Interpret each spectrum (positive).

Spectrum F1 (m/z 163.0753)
105.034 (100) C7H5O+ (C3H6O lost),
163.075 (28) precursor,
95.050 (5) C6H7O+ (C4H4O lost),
107.087 (5),
105.072 (5),
123.082 (4),
121.066 (4),
145.067 (4),
119.087 (4),
106.039 (4),
95.087 (4),
135.082 (4),
137.098 (3),
117.071 (3),
121.103 (3),
107.051 (3),
79.055 (3),
93.071 (3),
147.081 (2)
Which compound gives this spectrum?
Ion formula C10H11O2+; adduct and structure open. This scan alone may not settle the call. Confidence 0.97. Retention 0.4 min.
Possible structures for C10H10O2 [M+H]+ (probability): Benzoylacetone, CC(=O)CC(=O)c1ccccc1 (24%); Allyl benzoate, C=CCOC(=O)c1ccccc1 (6%); not listed (70%)

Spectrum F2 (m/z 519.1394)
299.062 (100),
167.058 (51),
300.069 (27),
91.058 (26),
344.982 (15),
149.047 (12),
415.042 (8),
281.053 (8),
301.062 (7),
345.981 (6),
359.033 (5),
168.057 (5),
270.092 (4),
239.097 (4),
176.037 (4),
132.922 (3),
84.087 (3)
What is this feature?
Likely siloxane background ion. Confidence 0.95. Retention 0.4 min.

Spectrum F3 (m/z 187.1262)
88.022 (100) C3H6NS+ (C6H13N lost),
187.126 (48) precursor,
83.087 (19),
167.057 (12),
95.087 (10),
101.061 (10),
111.045 (6),
113.025 (6),
81.071 (5),
127.040 (5),
129.056 (4),
123.082 (4),
83.050 (4),
105.049 (4),
141.093 (4),
109.102 (4),
99.082 (4),
115.040 (3),
131.087 (3),
169.088 (3),
89.026 (3),
127.077 (3)
What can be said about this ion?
C9H19N2S+; most likely C9H18N2S as [M+H]+. No structure assigned. This scan alone may not settle the call. Confidence 0.84. Retention 0.4 min.
Possible structures for C9H18N2S [M+H]+ (probability): 3-cyclohexyl-1,1-dimethylthiourea, CN(C)C(=S)NC1CCCCC1 (21%); 3-butyl-2,3,6,7-tetrahydro-1,4-thiazepin-5-amine, CCCCC1CSCCC(N)=N1 (3%); not listed (76%)

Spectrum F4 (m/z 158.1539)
158.154 (100) precursor,
102.092 (38) C5H12NO+ (C4H8 lost),
89.060 (13),
83.086 (12) C6H11+ (C3H9NO lost),
103.076 (9),
97.103 (7),
81.071 (6),
97.066 (6),
95.087 (5),
113.061 (3),
117.071 (3),
95.050 (2),
131.087 (2),
141.092 (2),
139.113 (2),
85.066 (2),
99.045 (2),
85.029 (2),
93.071 (2),
111.082 (1),
123.118 (1),
99.082 (1)
Identity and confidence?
C9H20NO+; most likely C9H19NO as [M+H]+. No structure assigned. Confidence 0.85. Retention 0.4 min.

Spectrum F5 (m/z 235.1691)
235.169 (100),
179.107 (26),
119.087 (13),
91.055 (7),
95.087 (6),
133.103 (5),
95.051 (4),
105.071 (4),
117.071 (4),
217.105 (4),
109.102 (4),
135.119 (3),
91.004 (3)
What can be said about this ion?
Ion formula C15H23O2+; adduct and structure open. This scan alone may not settle the call. Retention 0.4 min.

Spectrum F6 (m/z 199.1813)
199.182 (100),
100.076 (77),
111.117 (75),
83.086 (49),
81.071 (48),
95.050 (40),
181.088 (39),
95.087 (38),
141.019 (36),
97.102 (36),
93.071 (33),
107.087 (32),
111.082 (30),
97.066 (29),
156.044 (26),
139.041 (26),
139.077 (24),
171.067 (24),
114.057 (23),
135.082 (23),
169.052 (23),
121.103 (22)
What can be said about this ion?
By mass alone: 111.117 C8H15+, 100.076 C5H10NO+, 97.102 C7H13+, 83.086 C6H11+, 81.071 C6H9+. Formula candidates: C11H23N2O+ 0.11. Retention 0.4 min.

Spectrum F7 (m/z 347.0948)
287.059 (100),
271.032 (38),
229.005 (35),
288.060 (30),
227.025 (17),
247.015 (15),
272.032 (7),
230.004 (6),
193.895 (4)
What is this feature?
Formula candidates: C18H17ClFN2O2+ 0.13. Retention 0.4 min.

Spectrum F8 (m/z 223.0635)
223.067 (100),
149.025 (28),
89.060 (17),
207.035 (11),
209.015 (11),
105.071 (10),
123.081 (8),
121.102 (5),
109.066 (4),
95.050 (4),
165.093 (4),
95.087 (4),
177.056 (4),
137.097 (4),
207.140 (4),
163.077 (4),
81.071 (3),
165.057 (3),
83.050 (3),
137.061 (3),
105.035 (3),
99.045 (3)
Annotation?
Likely inorganic or metal-containing ion. This scan alone may not settle the call. Confidence 0.77. Retention 0.4 min.

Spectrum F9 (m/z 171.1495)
171.149 (100) precursor,
89.071 (71) C3H9N2O+ (C6H10 lost),
83.086 (24) C6H11+ (C3H8N2O lost),
111.044 (10),
97.102 (10) C7H13+ (C2H6N2O lost),
113.024 (9),
107.087 (8),
95.086 (8) C7H11+ (C2H8N2O lost),
93.070 (7) C7H9+ (C2H10N2O lost),
81.071 (7),
153.093 (6),
97.066 (6),
83.051 (6),
125.061 (5),
99.045 (5),
153.130 (5),
79.056 (5),
109.102 (4),
111.082 (4),
125.098 (4),
135.118 (4),
95.050 (4)
Identity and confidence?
C9H19N2O+; most likely C9H18N2O as [M+H]+. No structure assigned. Confidence 0.87. Retention 0.4 min.
Possible structures for C9H18N2O [M+H]+ (probability): 3-Cyclohexyl-1,1-dimethylurea, CN(C)C(=O)NC1CCCCC1 (24%); 1-Cyclohexyl-3-ethylurea, CCNC(=O)NC1CCCCC1 (5%); not listed (71%)

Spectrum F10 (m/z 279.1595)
149.023 (100) C8H5O3+,
150.029 (11),
167.036 (3),
267.003 (3),
87.045 (2)
What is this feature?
Tentatively Dibutyl phthalate, CCCCOC(=O)c1ccccc1C(=O)OCCCC or a related isomer (C16H22O4, [M+H]+). Likely class: Benzene and substituted derivatives. This scan alone may not settle the call. Confidence 0.58. Retention 0.4 min.
Possible structures for C16H22O4 [M+H]+ (probability): Dibutyl phthalate, CCCCOC(=O)c1ccccc1C(=O)OCCCC (58%); Diisobutyl phthalate, CC(C)COC(=O)c1ccccc1C(=O)OCC(C)C (10%); not listed (32%)

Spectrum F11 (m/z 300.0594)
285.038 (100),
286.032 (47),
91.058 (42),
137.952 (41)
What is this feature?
Likely siloxane background ion. This scan alone may not settle the call. Confidence 0.93. Retention 0.4 min.

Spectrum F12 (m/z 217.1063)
217.108 (100) precursor,
173.081 (89) C8H13O4+ (C2H4O lost),
155.070 (80) C8H11O3+ (C2H6O2 lost),
111.044 (66) C6H7O2+,
202.080 (19),
129.056 (18),
83.051 (18),
101.060 (12) C5H9O2+,
87.045 (9),
130.033 (9),
89.061 (8),
156.075 (8),
174.086 (7),
119.087 (6),
105.071 (5),
113.061 (5) C6H9O2+,
161.135 (4),
95.087 (4) C7H11+
Identity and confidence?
Tentatively Lactone G (AA-DEG), O=C1CCCCC(=O)OCCOCCO1 (C10H16O5, [M+H]+). This scan alone may not settle the call. Confidence 0.67. Retention 0.4 min.
Possible structures for C10H16O5 [M+H]+ (probability): Lactone G (AA-DEG), O=C1CCCCC(=O)OCCOCCO1 (67%); not listed (33%)

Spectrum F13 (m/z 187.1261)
88.022 (100) C3H6NS+ (C6H13N lost),
187.127 (58) precursor,
83.086 (21) C6H11+ from *C1CCCCC1,
167.058 (14),
101.061 (11),
129.056 (6),
95.087 (5),
127.041 (5),
113.025 (5),
81.071 (5),
111.045 (5),
123.082 (5),
109.103 (4),
105.050 (4),
141.091 (4),
99.046 (4),
145.102 (3),
169.088 (3),
85.030 (3),
83.108 (3),
139.917 (3),
89.027 (3)
What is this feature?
[M+H]+ of C9H18N2S, probably 3-cyclohexyl-1,1-dimethylthiourea, CN(C)C(=S)NC1CCCCC1. This scan alone may not settle the call. Confidence 0.71. Retention 0.5 min.
Possible structures for C9H18N2S [M+H]+ (probability): 3-cyclohexyl-1,1-dimethylthiourea, CN(C)C(=S)NC1CCCCC1 (71%); not listed (29%)

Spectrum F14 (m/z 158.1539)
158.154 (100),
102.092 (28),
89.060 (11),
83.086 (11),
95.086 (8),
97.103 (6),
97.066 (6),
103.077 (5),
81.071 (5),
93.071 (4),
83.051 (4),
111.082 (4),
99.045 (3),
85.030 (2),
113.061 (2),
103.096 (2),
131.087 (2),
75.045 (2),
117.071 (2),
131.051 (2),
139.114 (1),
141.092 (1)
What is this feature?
C9H20NO+; most likely C9H19NO as [M+H]+. No structure assigned. Retention 0.5 min.

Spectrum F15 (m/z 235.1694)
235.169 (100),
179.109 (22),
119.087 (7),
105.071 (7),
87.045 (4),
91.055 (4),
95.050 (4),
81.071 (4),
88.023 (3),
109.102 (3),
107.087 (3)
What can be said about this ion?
Ion formula C15H23O2+; adduct and structure open. This scan alone may not settle the call. Retention 0.5 min.

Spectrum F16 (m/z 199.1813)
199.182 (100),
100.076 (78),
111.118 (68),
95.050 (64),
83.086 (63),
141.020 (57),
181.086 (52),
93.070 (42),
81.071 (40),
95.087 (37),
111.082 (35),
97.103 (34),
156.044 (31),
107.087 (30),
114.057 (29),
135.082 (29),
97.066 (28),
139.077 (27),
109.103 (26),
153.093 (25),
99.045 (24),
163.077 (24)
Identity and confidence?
Best ion formula, uncertain: C11H23N2O+. Another ion of the same compound would help confirm this. Much of the strong signal is not assigned to this ion. Retention 0.5 min.

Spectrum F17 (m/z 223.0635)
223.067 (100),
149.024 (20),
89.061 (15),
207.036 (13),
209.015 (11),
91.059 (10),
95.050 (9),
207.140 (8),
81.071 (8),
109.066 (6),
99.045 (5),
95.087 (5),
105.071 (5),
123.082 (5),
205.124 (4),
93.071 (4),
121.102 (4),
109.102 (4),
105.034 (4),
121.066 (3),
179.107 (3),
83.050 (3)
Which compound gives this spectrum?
Likely inorganic or metal-containing ion. This scan alone may not settle the call. Confidence 0.78. Retention 0.5 min.

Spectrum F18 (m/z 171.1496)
114.092 (100) C6H12NO+ (C3H7N lost),
131.118 (60) C6H15N2O+ (C3H4 lost),
171.149 (28) precursor,
89.071 (22) C3H9N2O+ (C6H10 lost),
148.977 (19),
100.112 (19) C6H14N+ (C3H5NO lost),
86.097 (19) C5H12N+ (C4H7NO lost),
139.039 (14),
95.050 (11),
111.044 (11),
128.144 (10) C8H18N+ (HNCO lost),
111.081 (9) C7H11O+ (C2H8N2 lost),
126.055 (9),
125.060 (8),
99.045 (7),
110.072 (7),
130.966 (7),
81.071 (7) C6H9+ (C3H10N2O lost),
109.065 (7),
84.081 (6) C5H10N+ (C4H9NO lost),
83.050 (6) C5H7O+ (C4H12N2 lost),
97.065 (6) C6H9O+ (C3H10N2 lost)
Identity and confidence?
C9H19N2O+; most likely C9H18N2O as [M+H]+. No structure assigned. Confidence 0.80. Retention 0.5 min.

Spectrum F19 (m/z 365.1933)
281.149 (100) C14H21N2O4+ (CH8O4 lost),
120.081 (35) C8H10N+,
329.170 (34) C15H25N2O6+ (2 H2O lost),
86.097 (29) C5H12N+,
130.065 (24) C9H8N+,
166.086 (23) C9H12NO2+,
110.072 (22),
282.153 (21),
140.070 (20) C7H10NO2+,
203.139 (17) C9H19N2O3+,
235.144 (17) C13H19N2O2+,
136.076 (16) C8H10NO+,
311.160 (16) C15H23N2O5+ (3 H2O lost),
164.107 (14) C10H14NO+,
122.060 (13) C7H8NO+,
154.087 (13) C8H12NO2+,
347.181 (12) C15H27N2O7+ (H2O lost),
116.071 (11) C5H10NO2+,
132.102 (11) C6H14NO2+,
84.045 (11) C4H6NO+,
84.081 (10) C5H10N+,
129.102 (9) C6H13N2O+
Identity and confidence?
C15H29N2O8+; most likely C15H28N2O8 as [M+H]+. No structure assigned. This scan alone may not settle the call. Confidence 0.73. Retention 0.5 min.

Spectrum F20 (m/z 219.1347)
86.097 (100) C5H12N+,
132.102 (99) C6H14NO2+ (C3H5NO2 lost),
173.128 (99) C8H17N2O2+ (CH2O2 lost),
176.118 (45),
175.087 (40),
95.061 (30) C5H7N2+,
219.133 (27) precursor,
158.060 (15),
121.966 (15),
120.081 (13) C8H10N+ (CH9NO4 lost),
104.053 (12),
90.055 (12) C3H8NO2+,
198.018 (12),
201.124 (11) C9H17N2O3+ (H2O lost),
110.072 (11),
174.132 (10),
94.066 (9) C6H8N+,
144.102 (9) C7H14NO2+ (C2H5NO2 lost),
82.066 (8) C5H8N+,
87.056 (8) C3H7N2O+,
130.065 (8) C9H8N+ (H11NO4 lost),
133.106 (8)
Annotation?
Tentatively Serylleucine, CC(C)CC(NC(=O)C(N)CO)C(=O)O or a related isomer (C9H18N2O4, [M+H]+). Likely class: Carboxylic acids and derivatives. Confidence 0.50. Retention 0.5 min.

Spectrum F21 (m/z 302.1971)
102.092 (100) C5H12NO+,
302.196 (93) precursor,
86.097 (43) C5H12N+,
123.117 (29) C9H15+,
202.107 (28) C9H16NO4+,
187.144 (25),
143.118 (21),
116.071 (19) C5H10NO2+,
157.134 (14),
201.123 (9),
215.139 (8),
162.076 (8) C6H12NO4+,
159.113 (7),
103.095 (6),
81.070 (6) C6H9+,
171.113 (6),
84.081 (5) C5H10N+,
145.049 (5) C6H9O4+,
128.107 (5) C7H14NO+,
191.103 (5),
185.129 (5),
110.072 (4)
What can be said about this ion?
Best ion formula, uncertain: C15H28NO5+. Confidence 0.66. Retention 0.6 min.
Possible structures for C15H27NO5 [M+H]+ (probability): CC1(C)CC(O)CC(C)(C)N1CCOC(=O)CCC(=O)O (41%); CC1(C)CC(OC(=O)CCC(=O)O)CC(C)(C)N1CCO (8%); not listed (51%)

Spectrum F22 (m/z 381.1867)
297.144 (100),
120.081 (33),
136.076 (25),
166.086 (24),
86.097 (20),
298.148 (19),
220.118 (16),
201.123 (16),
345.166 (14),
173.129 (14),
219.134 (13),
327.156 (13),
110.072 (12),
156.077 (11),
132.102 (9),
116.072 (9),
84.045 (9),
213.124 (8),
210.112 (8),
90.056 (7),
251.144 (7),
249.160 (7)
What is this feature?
Mass differences fit 2 H2O to 345.166, 3 H2O to 327.156, C6H10O5 to 219.134, C6H12O6 to 201.123. By mass alone: 173.129 C8H17N2O2+, 156.077 C6H10N3O2+, 136.076 C8H10NO+, 132.102 C6H14NO2+, 120.081 C8H10N+, 86.097 C5H12N+, 84.045 C4H6NO+. Retention 0.6 min.

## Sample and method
Listed for the study as a whole: Homo sapiens, environmental samples
Mass spectrometer: Orbitrap (Q-Exactive)
Preparation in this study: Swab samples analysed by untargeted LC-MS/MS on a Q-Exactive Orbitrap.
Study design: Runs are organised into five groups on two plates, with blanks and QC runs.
Material: swab
